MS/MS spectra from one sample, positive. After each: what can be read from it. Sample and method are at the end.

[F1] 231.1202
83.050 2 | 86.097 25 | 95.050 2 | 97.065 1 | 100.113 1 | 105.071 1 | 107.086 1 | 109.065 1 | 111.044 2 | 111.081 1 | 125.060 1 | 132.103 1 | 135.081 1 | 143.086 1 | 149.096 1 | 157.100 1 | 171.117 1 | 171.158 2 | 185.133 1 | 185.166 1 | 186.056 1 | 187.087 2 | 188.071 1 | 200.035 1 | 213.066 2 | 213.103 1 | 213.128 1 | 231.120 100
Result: By mass alone: 86.097 C5H12N+. Often a marker: 86.097 (leucine or isoleucine immonium); isomers are possible. Formula: undetermined. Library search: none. Elutes at 151 s.

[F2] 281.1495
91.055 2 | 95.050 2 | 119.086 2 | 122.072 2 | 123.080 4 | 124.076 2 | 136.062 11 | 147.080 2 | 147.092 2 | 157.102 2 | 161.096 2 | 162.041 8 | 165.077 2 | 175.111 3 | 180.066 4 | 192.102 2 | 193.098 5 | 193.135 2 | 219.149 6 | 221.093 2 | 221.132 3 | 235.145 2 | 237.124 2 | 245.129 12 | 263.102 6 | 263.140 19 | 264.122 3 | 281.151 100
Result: Ion formula probably C14H21N2O4+. Elutes at 151 s.
Annotated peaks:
- 281.151 C14H21N2O4+ (precursor)
- 263.140 C14H19N2O3+ loss of H2O
- 245.129 C14H17N2O2+ loss of 2 H2O
- 237.124 C12H17N2O3+ loss of C2H4O
- 235.145 C13H19N2O2+ loss of CH2O2
- 221.093 C11H13N2O3+ loss of C3H8O
- 219.149 C13H19N2O+ loss of CH2O3
- 193.098 C10H13N2O2+ loss of C4H8O2
- 192.102 C11H14NO2+ loss of C3H7NO2
- 180.066 C9H10NO3+ loss of C5H11NO
- 175.111 C12H15O+ loss of C2H6N2O3
- 157.102 C12H13+ loss of C2H8N2O4
- 147.092 C9H11N2+ loss of C5H10O4
- 147.080 C10H11O+ loss of C4H10N2O3
- 124.076 C7H10NO+ loss of C7H11NO3
- 119.086 C9H11+ loss of C5H10N2O4
- 95.050 C6H7O+ loss of C8H14N2O3
- 91.055 C7H7+ loss of C7H14N2O4

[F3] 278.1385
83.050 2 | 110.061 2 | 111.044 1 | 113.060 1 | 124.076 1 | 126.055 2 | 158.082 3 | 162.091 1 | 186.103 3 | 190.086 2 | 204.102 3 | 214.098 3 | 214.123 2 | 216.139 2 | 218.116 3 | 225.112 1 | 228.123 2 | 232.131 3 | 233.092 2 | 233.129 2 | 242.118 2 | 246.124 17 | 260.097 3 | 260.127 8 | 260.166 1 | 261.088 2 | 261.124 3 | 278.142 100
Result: Mass differences fit H2O to 260.127. By mass alone: 158.082 C7H12NO3+, 126.055 C6H8NO2+, 124.076 C7H10NO+, 113.060 C6H9O2+, 111.044 C6H7O2+, 110.061 C6H8NO+, 83.050 C5H7O+. Formula: undetermined. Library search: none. Elutes at 152 s.

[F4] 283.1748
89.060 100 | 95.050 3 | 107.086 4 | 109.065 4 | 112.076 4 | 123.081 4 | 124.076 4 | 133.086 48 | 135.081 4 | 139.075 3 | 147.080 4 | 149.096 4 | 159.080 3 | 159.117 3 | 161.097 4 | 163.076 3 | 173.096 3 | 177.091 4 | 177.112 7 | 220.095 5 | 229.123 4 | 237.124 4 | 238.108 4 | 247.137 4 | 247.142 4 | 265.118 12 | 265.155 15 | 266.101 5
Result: Candidate ion formulas, none certain: C12H27O7+ 0.73. The first would be C12H26O7 as [M+H]+. Assuming C12H27O7+: assigned ions: 177.112 C8H17O4+, 147.080 C10H11O+, 109.065 C7H9O+, 107.086 C8H11+, 89.060 C4H9O2+. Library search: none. Elutes at 154 s.

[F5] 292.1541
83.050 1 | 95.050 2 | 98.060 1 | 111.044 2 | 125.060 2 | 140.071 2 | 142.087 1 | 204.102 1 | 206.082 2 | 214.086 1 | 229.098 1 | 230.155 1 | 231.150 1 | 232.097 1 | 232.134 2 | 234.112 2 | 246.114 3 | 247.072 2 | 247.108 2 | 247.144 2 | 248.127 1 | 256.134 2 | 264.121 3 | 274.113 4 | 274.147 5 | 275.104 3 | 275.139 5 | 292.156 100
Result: Ion formula C16H22NO4+; adduct and structure open. Elutes at 154 s.
Annotated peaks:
- 292.156 C16H22NO4+ (precursor)
- 256.134 C16H18NO2+ loss of 2 H2O
- 246.114 C14H16NO3+ loss of C2H6O
- 234.112 C13H16NO3+ loss of C3H6O
- 232.134 C14H18NO2+ loss of C2H4O2
- 232.097 C13H14NO3+ loss of C3H8O
- 230.155 C15H20NO+ loss of CH2O3
- 214.086 C13H12NO2+ loss of C3H10O2
- 206.082 C11H12NO3+ loss of C5H10O
- 204.102 C12H14NO2+ loss of C4H8O2
- 142.087 C7H12NO2+ loss of C9H10O2
- 140.071 C7H10NO2+ loss of C9H12O2
- 125.060 C7H9O2+ loss of C9H13NO2
- 111.044 C6H7O2+ loss of C10H15NO2
- 98.060 C5H8NO+ loss of C11H14O3
- 95.050 C6H7O+ loss of C10H15NO3
- 83.050 C5H7O+
Ranked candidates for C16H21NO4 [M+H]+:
- 4-cyano-4-(3,4-dimethoxyphenyl)-5-methylhexanoic acid, COc1ccc(C(C#N)(CCC(=O)O)C(C)C)cc1OC, p=0.14
- none of these, p=0.86

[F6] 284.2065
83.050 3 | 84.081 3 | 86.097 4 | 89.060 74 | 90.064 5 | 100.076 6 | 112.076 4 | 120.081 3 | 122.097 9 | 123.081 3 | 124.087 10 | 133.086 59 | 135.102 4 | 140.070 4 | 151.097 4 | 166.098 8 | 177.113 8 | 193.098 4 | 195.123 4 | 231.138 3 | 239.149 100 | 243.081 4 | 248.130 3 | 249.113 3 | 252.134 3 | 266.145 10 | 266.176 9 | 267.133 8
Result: Likely formula C12H26O6 ([M+NH4]+, ion C12H30NO6+). Likely class: Organooxygen compounds. Elutes at 155 s.
Annotated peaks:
- 239.149 C10H23O6+ loss of C2H7N
- 151.097 C6H15O4+ loss of C6H15NO2
- 89.060 C4H9O2+ loss of C8H21NO4
Ranked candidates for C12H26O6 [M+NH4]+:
- 3,6,9,12,15-Pentaoxaheptadecan-1-ol, CCOCCOCCOCCOCCOCCO, p=0.41
- none of these, p=0.59

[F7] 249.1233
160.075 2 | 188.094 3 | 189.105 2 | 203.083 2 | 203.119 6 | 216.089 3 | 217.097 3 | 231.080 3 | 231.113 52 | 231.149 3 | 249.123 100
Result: Likely formula C13H16N2O3 ([M+H]+, ion C13H17N2O3+). Elutes at 157 s.
Annotated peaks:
- 249.123 C13H17N2O3+ (precursor)
- 231.113 C13H15N2O2+ loss of H2O
- 217.097 C12H13N2O2+ loss of CH4O
- 203.119 C12H15N2O+ loss of CH2O2
Ranked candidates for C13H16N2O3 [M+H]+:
- CC1=C(N2CC2)C(=O)C(CCO)=C(N2CC2)C1=O, p=0.07
- Cc1c(CO)c2c(n1C)C(=O)C=C(N(C)C)C2=O, p=0.07
- none of these, p=0.86

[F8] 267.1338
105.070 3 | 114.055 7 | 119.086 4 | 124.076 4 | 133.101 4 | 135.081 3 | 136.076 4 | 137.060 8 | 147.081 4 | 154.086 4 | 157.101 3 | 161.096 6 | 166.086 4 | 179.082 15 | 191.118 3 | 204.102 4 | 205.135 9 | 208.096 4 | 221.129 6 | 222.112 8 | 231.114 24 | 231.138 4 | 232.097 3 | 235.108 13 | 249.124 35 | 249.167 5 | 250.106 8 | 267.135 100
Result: Likely formula C13H18N2O4 ([M+H]+, ion C13H19N2O4+). Elutes at 157 s.
Annotated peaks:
- 267.135 C13H19N2O4+ (precursor)
- 249.124 C13H17N2O3+ loss of H2O
- 235.108 C12H15N2O3+ loss of CH4O
- 232.097 C13H14NO3+ loss of H2O + NH3
- 222.112 C12H16NO3+ loss of CH3NO
- 221.129 C12H17N2O2+ loss of CH2O2
- 208.096 C11H14NO3+ loss of C2H5NO
- 204.102 C12H14NO2+ loss of CH5NO2
- 191.118 C11H15N2O+ loss of C2H4O3
- 179.082 C9H11N2O2+ loss of C4H8O2
- 166.086 C9H12NO2+ loss of C4H7NO2
- 157.101 C12H13+ loss of CH6N2O4
- 154.086 C8H12NO2+ loss of C5H7NO2
- 147.081 C10H11O+ loss of C3H8N2O3
- 137.060 C8H9O2+ loss of C5H10N2O2
- 136.076 C8H10NO+ loss of C5H9NO3
- 124.076 C7H10NO+ loss of C6H9NO3
- 119.086 C9H11+ loss of C4H8N2O4
- 114.055 C5H8NO2+ loss of C8H11NO2
- 105.070 C8H9+ loss of C5H10N2O4

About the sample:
Source given for the study: environmental samples
Mass spectrometer: Q Exactive
Preparation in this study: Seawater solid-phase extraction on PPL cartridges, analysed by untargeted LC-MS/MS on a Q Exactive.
Material: coastal sea water DOM
Extract: PPL solid-phase extraction
Data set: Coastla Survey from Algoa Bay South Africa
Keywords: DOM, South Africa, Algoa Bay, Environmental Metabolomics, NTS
